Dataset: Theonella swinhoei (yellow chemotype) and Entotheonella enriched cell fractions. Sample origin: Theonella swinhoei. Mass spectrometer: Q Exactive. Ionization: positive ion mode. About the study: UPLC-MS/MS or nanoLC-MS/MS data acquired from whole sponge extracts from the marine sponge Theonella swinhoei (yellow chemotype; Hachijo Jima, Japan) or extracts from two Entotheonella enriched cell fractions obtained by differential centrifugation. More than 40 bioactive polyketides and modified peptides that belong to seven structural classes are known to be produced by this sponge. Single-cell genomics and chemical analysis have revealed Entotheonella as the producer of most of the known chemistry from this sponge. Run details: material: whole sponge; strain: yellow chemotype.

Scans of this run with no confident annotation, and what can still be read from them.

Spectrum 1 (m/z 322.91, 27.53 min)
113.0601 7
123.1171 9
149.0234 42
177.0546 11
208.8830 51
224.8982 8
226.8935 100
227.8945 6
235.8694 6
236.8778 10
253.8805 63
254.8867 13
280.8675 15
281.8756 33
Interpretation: Small ions: 113.0601 C6H9O2+. Formula: undetermined. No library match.

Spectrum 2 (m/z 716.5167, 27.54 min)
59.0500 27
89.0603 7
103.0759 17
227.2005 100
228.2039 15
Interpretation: Small ions: 103.0759 C5H11O2+, 89.0603 C4H9O2+, 59.0500 C3H7O+. Formula: undetermined. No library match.

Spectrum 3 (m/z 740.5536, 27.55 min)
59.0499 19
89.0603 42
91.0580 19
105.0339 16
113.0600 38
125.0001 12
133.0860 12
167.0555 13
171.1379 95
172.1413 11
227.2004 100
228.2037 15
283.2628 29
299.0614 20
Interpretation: Small ions: 113.0600 C6H9O2+, 89.0603 C4H9O2+, 59.0499 C3H7O+. Formula: undetermined. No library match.

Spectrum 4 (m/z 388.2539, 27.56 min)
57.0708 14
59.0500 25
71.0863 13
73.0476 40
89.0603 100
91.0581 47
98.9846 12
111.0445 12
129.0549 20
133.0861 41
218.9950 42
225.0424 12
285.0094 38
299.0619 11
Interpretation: Small ions: 129.0549 C6H9O3+, 111.0445 C6H7O2+, 89.0603 C4H9O2+, 71.0863 C5H11+, 59.0500 C3H7O+. Formula: undetermined. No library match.

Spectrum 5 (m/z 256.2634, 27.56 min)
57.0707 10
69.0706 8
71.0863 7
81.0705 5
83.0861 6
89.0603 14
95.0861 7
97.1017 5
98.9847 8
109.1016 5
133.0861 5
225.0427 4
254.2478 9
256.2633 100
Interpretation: Small ions: 97.1017 C7H13+, 83.0861 C6H11+, 71.0863 C5H11+, 69.0706 C5H9+. Formula: undetermined. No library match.

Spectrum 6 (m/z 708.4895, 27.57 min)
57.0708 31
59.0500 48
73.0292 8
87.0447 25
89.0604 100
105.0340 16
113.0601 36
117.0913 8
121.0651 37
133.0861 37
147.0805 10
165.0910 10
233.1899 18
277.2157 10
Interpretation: Small ions: 121.0651 C8H9O+, 117.0913 C6H13O2+, 113.0601 C6H9O2+, 89.0604 C4H9O2+, 87.0447 C4H7O2+, 73.0292 C3H5O2+, 59.0500 C3H7O+. Formula: undetermined. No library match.

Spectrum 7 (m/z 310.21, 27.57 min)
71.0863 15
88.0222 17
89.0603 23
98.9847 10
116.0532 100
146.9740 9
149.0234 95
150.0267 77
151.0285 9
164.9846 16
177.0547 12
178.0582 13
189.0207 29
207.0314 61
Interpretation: Small ions: 89.0603 C4H9O2+, 71.0863 C5H11+. Formula: undetermined. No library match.

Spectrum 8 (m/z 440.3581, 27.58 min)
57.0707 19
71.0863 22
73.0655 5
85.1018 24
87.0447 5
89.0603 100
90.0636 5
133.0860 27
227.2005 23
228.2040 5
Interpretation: Small ions: 89.0603 C4H9O2+, 85.1018 C6H13+, 73.0655 C4H9O+, 71.0863 C5H11+. Formula: undetermined. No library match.

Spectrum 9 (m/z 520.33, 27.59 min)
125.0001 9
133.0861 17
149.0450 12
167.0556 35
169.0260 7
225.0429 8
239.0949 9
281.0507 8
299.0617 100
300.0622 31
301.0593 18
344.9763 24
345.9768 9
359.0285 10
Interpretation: Reads as siloxane background ion. Estimated probability 0.95.

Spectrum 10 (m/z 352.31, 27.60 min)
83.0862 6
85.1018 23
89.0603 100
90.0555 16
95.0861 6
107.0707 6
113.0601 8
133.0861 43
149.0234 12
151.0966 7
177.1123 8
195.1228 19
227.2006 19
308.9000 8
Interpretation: Small ions: 113.0601 C6H9O2+, 107.0707 C4H11O3+, 95.0861 C7H11+, 90.0555 C3H8NO2+, 89.0603 C4H9O2+, 85.1018 C6H13+, 83.0862 C6H11+. Formula: undetermined. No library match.

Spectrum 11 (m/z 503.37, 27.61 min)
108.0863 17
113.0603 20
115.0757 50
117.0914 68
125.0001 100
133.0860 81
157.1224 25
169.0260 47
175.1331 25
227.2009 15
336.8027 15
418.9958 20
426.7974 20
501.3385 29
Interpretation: Small ions: 117.0914 C6H13O2+, 115.0757 C6H11O2+, 113.0603 C6H9O2+. Formula: undetermined. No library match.

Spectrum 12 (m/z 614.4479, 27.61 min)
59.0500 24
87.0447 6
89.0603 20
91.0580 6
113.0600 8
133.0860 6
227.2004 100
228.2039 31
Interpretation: Small ions: 113.0600 C6H9O2+, 89.0603 C4H9O2+, 87.0447 C4H7O2+, 59.0500 C3H7O+. Formula: undetermined. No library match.

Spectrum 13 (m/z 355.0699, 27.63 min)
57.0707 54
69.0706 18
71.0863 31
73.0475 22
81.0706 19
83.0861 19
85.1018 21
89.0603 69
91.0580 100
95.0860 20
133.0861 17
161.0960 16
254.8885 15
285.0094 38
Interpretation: Small ions: 95.0860 C7H11+, 89.0603 C4H9O2+, 85.1018 C6H13+, 83.0861 C6H11+, 81.0706 C6H9+, 71.0863 C5H11+, 69.0706 C5H9+. Formula: undetermined. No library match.

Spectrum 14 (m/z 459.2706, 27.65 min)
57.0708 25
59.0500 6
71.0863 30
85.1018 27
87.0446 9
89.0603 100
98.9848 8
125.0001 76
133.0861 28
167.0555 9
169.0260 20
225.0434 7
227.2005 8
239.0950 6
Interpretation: Small ions: 89.0603 C4H9O2+, 87.0446 C4H7O2+, 85.1018 C6H13+, 71.0863 C5H11+, 59.0500 C3H7O+. Formula: undetermined. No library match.

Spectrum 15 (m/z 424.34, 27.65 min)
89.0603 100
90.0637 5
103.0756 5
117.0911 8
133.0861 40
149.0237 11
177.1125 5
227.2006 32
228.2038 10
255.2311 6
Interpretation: Small ions: 117.0911 C6H13O2+, 103.0756 C5H11O2+, 89.0603 C4H9O2+. Formula: undetermined. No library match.

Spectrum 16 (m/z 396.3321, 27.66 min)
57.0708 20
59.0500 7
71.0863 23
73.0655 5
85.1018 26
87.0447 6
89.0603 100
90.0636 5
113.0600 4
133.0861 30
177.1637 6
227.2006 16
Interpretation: Small ions: 89.0603 C4H9O2+, 87.0447 C4H7O2+, 85.1018 C6H13+, 71.0863 C5H11+, 59.0500 C3H7O+. Formula: undetermined. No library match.

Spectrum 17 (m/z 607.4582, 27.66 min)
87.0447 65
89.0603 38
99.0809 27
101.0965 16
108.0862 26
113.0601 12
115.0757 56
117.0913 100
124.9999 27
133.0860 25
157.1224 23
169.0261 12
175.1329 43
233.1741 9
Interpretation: Small ions: 117.0913 C6H13O2+, 115.0757 C6H11O2+, 113.0601 C6H9O2+, 101.0965 C6H13O+, 99.0809 C6H11O+, 89.0603 C4H9O2+, 87.0447 C4H7O2+. Formula: undetermined. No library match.

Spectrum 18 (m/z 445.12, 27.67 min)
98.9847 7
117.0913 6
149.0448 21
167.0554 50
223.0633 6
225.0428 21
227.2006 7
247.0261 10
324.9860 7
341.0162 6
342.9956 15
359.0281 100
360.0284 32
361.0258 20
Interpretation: Reads as siloxane background ion. Estimated probability 0.95.

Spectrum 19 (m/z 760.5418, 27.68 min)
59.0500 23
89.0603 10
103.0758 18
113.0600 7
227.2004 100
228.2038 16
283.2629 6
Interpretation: Small ions: 113.0600 C6H9O2+, 103.0758 C5H11O2+, 89.0603 C4H9O2+, 59.0500 C3H7O+. Formula: undetermined. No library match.

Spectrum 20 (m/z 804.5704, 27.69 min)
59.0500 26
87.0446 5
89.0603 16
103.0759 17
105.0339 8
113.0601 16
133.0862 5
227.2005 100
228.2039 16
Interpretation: Small ions: 113.0601 C6H9O2+, 103.0759 C5H11O2+, 89.0603 C4H9O2+, 59.0500 C3H7O+. Formula: undetermined. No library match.

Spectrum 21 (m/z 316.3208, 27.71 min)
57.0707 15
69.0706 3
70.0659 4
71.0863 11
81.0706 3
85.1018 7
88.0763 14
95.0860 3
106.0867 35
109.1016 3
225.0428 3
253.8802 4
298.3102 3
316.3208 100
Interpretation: Small ions: 109.1016 C8H13+, 106.0867 C4H12NO2+, 95.0860 C7H11+, 88.0763 C4H10NO+, 85.1018 C6H13+, 81.0706 C6H9+, 71.0863 C5H11+, 70.0659 C4H8N+, 69.0706 C5H9+. Formula: undetermined. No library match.

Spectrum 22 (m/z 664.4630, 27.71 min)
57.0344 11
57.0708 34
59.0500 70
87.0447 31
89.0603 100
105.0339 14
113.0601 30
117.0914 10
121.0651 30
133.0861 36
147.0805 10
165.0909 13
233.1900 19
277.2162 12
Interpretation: Small ions: 121.0651 C8H9O+, 117.0914 C6H13O2+, 113.0601 C6H9O2+, 89.0603 C4H9O2+, 87.0447 C4H7O2+, 59.0500 C3H7O+. Formula: undetermined. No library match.

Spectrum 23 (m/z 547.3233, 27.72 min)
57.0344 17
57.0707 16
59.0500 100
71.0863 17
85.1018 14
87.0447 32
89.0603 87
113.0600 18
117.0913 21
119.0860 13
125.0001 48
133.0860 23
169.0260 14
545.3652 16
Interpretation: Small ions: 119.0860 C9H11+, 117.0913 C6H13O2+, 113.0600 C6H9O2+, 89.0603 C4H9O2+, 87.0447 C4H7O2+, 85.1018 C6H13+, 71.0863 C5H11+, 59.0500 C3H7O+. Formula: undetermined. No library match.

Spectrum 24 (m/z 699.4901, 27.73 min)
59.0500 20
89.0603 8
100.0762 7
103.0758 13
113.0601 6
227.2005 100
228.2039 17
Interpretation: Small ions: 113.0601 C6H9O2+, 103.0758 C5H11O2+, 100.0762 C5H10NO+, 89.0603 C4H9O2+, 59.0500 C3H7O+. Formula: undetermined. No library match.

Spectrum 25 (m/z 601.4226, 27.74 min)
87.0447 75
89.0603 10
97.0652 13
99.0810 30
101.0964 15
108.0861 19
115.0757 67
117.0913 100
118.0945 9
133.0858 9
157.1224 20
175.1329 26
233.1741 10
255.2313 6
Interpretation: Small ions: 117.0913 C6H13O2+, 115.0757 C6H11O2+, 101.0964 C6H13O+, 99.0810 C6H11O+, 97.0652 C6H9O+, 89.0603 C4H9O2+, 87.0447 C4H7O2+. Formula: undetermined. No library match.

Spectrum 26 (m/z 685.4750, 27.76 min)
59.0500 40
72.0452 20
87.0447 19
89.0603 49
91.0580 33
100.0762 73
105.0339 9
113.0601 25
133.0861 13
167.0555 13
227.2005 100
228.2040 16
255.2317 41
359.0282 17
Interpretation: Small ions: 113.0601 C6H9O2+, 100.0762 C5H10NO+, 89.0603 C4H9O2+, 87.0447 C4H7O2+, 72.0452 C3H6NO+, 59.0500 C3H7O+. Formula: undetermined. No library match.

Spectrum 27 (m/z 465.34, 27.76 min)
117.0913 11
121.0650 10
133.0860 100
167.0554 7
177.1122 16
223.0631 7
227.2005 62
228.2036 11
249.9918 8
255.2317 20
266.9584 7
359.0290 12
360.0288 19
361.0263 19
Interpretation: Small ions: 121.0650 C8H9O+, 117.0913 C6H13O2+. Formula: undetermined. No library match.

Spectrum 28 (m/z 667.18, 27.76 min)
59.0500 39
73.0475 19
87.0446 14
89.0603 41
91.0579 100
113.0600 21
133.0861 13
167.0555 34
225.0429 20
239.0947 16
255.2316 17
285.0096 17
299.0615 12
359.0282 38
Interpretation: Small ions: 113.0600 C6H9O2+, 89.0603 C4H9O2+, 87.0446 C4H7O2+, 59.0500 C3H7O+. Formula: undetermined. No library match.

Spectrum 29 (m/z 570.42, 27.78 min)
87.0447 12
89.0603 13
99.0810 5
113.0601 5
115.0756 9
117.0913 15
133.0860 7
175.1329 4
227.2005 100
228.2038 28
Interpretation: Small ions: 117.0913 C6H13O2+, 115.0756 C6H11O2+, 89.0603 C4H9O2+, 87.0447 C4H7O2+. Formula: undetermined. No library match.
